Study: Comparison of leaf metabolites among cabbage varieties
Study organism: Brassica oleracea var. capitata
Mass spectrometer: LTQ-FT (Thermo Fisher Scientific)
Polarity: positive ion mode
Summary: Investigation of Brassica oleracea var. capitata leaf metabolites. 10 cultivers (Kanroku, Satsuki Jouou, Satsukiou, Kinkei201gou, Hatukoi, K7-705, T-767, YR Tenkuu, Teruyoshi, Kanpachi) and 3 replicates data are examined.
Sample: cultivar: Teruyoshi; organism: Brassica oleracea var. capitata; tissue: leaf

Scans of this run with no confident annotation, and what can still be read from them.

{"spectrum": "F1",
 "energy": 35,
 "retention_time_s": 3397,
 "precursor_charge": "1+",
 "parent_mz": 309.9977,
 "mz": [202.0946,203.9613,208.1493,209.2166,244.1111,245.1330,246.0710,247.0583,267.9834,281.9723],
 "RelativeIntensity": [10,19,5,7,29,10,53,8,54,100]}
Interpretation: Likely inorganic or metal-containing ion. A better scan would help confirm this.

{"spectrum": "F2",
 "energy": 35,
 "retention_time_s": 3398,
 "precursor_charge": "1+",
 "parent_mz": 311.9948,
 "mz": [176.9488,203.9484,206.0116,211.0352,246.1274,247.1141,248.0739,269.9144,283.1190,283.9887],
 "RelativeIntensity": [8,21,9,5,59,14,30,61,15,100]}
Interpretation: Likely inorganic or metal-containing ion. A better scan would help confirm this.

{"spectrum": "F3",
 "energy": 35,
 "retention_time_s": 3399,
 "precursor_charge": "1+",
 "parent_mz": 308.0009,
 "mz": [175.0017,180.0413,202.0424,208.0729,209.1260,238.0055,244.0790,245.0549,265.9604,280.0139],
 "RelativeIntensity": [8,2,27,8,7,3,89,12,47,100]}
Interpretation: Likely inorganic or metal-containing ion. A better scan would help confirm this.

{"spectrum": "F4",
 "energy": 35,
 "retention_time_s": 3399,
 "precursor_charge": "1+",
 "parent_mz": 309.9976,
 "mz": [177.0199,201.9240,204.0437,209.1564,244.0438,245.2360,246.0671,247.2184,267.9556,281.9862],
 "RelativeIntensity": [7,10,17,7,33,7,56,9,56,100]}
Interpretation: Likely inorganic or metal-containing ion. A better scan would help confirm this.

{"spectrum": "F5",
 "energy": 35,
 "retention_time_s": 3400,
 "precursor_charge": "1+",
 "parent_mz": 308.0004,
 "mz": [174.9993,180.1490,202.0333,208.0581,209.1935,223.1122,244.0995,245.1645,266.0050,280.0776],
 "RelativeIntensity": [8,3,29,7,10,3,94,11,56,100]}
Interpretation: Likely inorganic or metal-containing ion. A better scan would help confirm this.

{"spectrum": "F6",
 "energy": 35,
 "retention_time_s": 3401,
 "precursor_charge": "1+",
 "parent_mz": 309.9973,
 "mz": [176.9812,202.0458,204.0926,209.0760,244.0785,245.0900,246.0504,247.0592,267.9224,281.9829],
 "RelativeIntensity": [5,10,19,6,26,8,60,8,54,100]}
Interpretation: Likely inorganic or metal-containing ion. A better scan would help confirm this.

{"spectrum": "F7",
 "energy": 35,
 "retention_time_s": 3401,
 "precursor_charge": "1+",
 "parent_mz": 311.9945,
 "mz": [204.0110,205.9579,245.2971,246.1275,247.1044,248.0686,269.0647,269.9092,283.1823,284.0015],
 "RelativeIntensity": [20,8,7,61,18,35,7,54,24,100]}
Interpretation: Likely inorganic or metal-containing ion. A better scan would help confirm this.

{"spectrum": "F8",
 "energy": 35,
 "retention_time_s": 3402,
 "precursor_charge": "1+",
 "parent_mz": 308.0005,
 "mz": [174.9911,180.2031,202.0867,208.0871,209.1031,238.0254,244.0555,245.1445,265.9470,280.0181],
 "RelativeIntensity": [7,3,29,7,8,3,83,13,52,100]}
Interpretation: Likely inorganic or metal-containing ion. A better scan would help confirm this.

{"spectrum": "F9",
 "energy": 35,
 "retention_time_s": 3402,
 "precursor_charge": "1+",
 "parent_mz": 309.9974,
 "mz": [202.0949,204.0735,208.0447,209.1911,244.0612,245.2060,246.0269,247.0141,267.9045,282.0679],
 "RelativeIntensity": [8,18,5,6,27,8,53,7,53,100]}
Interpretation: Likely inorganic or metal-containing ion. A better scan would help confirm this.

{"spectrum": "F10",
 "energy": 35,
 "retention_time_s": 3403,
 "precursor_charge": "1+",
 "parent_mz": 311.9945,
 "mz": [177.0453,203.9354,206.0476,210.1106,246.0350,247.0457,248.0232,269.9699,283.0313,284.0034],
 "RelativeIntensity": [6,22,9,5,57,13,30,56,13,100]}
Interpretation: Likely inorganic or metal-containing ion. A better scan would help confirm this.

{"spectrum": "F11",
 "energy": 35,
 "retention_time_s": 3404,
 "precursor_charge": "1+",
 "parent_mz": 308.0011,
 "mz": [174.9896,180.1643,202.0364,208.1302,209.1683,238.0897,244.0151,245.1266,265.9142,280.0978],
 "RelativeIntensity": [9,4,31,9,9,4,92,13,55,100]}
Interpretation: Likely inorganic or metal-containing ion. A better scan would help confirm this.

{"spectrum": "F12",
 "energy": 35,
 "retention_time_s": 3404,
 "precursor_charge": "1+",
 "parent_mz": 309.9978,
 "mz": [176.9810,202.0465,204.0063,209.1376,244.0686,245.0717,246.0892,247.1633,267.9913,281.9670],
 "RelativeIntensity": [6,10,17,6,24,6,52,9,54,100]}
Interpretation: Likely inorganic or metal-containing ion. A better scan would help confirm this.

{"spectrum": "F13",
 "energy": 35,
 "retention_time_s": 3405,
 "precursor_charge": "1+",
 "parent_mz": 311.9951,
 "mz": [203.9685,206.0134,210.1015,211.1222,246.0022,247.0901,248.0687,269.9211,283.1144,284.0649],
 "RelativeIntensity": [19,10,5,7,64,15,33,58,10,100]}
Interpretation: Likely inorganic or metal-containing ion. A better scan would help confirm this.

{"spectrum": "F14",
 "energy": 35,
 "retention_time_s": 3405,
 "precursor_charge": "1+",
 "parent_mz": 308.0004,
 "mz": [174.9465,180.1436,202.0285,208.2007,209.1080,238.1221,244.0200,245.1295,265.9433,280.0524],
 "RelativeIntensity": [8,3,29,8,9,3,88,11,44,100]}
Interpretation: Likely inorganic or metal-containing ion. A better scan would help confirm this.

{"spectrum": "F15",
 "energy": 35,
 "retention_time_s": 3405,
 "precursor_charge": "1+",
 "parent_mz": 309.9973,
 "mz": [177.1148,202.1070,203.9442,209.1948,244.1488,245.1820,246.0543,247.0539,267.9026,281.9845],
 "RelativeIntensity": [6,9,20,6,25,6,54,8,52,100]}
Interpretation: Likely inorganic or metal-containing ion. A better scan would help confirm this.
